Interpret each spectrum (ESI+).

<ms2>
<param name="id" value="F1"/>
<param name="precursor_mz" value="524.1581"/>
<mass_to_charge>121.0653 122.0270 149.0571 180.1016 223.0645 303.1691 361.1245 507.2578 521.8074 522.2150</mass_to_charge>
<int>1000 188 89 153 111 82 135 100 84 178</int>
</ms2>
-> Low-mass fragments fit 121.0653 C8H9O+. It comes off at 206 s.

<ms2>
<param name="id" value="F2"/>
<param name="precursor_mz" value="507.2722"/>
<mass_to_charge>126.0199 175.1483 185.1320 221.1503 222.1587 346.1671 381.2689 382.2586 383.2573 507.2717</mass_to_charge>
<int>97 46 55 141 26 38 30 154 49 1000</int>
<annotation>"" "C13H19+" "C14H17+" "C9H21N2O4+" "" "C16H28NO5S+" "" "" "" "precursor"</annotation>
</ms2>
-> Best ion formula, uncertain: C23H43N2O8S+. It comes off at 227 s.
Possible structures for C23H42N2O8S [M+H]+ (probability): C[N+](C)(C)CC(CC(=O)[O-])OC(=O)CCCCCCCC=CCCCC(=O)NCCS(=O)(=O)O (in silico) (19%); something else (81%)

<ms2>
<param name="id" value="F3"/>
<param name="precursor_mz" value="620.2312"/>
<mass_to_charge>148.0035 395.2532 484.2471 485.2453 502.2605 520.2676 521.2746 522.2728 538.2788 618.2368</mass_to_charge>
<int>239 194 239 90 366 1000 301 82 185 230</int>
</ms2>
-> Best ion formula, uncertain: C26H45NNaO10S2+. The selected precursor is its M+2 isotope peak. It comes off at 229 s.

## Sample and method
Organism or sample type: Mus musculus
Acquired on: maXis
Preparation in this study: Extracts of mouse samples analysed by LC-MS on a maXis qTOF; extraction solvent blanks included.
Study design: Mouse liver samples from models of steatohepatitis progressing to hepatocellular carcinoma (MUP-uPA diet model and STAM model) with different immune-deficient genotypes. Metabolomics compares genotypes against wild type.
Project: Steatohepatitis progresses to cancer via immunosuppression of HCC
